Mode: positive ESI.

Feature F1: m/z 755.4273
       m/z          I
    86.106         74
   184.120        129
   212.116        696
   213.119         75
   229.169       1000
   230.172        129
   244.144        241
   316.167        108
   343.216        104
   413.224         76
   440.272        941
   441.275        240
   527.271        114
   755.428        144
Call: No formula scored well. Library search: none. tR 3.3 min.

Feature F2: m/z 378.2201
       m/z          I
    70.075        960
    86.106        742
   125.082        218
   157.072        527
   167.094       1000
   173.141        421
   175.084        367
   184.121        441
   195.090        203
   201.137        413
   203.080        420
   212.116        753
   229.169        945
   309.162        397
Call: No formula scored well. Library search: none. tR 3.3 min.

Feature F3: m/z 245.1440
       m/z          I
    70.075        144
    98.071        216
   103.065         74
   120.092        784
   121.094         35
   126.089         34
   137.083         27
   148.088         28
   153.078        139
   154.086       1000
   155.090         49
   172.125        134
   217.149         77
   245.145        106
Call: Candidate ion formulas, none certain: C10H21N4OS+ (score 0.22, explains 73%). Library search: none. tR 3.4 min.

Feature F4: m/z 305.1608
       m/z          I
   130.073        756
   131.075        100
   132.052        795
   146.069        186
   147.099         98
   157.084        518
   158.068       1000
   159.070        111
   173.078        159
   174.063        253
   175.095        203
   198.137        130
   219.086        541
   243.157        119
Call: Candidate ion formulas, none certain: C15H21N4O3+ (score 0.15, explains 86%). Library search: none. tR 4.0 min.

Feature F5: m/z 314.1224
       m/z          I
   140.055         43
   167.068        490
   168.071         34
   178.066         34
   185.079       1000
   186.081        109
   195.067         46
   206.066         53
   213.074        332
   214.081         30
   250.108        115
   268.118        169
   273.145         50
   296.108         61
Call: Mass differences fit CH2O2 to 268.118, C5H7NO3 to 185.079. No formula scored well. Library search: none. tR 4.3 min.

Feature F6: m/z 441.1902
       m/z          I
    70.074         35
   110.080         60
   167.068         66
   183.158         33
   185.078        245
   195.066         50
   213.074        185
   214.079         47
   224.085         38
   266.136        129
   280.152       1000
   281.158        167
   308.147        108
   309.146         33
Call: No formula scored well. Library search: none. tR 4.6 min.

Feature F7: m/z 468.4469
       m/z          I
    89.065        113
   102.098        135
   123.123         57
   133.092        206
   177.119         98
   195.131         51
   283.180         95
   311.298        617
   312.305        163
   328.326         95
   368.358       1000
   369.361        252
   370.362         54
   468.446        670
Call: Best ion formula, uncertain: C29H58NO3+. This spectrum alone may not be enough to confirm it. Much of the strong signal is not assigned to this ion. tR 6.3 min.

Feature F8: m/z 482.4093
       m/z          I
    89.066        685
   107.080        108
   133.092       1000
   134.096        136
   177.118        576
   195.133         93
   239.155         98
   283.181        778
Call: Composition C25H56NO7+; not identified further. A better scan would help confirm this. Much of the strong signal is not assigned to this ion. tR 6.6 min.

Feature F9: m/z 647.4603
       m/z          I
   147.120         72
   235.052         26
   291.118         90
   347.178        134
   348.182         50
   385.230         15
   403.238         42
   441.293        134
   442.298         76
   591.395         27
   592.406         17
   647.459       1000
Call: Mass differences fit C4H8 to 591.395. No formula scored well. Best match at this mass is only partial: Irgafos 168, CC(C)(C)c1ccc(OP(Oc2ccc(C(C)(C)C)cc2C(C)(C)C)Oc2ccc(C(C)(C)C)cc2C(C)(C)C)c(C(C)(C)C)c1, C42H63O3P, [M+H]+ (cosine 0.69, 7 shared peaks). tR 7.5 min.

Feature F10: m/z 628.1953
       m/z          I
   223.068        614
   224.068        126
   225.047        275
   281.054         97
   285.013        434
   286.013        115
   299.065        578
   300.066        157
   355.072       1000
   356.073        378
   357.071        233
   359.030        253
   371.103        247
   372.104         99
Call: Likely siloxane background ion. Confidence 0.95. tR 7.7 min.

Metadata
Organism or sample type: Staphylococcus aureus
MS platform: maXis
Preparation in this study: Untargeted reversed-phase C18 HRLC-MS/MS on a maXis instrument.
Medium: RPMI
Method: RP-C18 untargeted LC-MS/MS, maXis
Dataset: UCSD U01 iARM Set01 COM01 RPMI Metabolomics Untargeted RP-C18
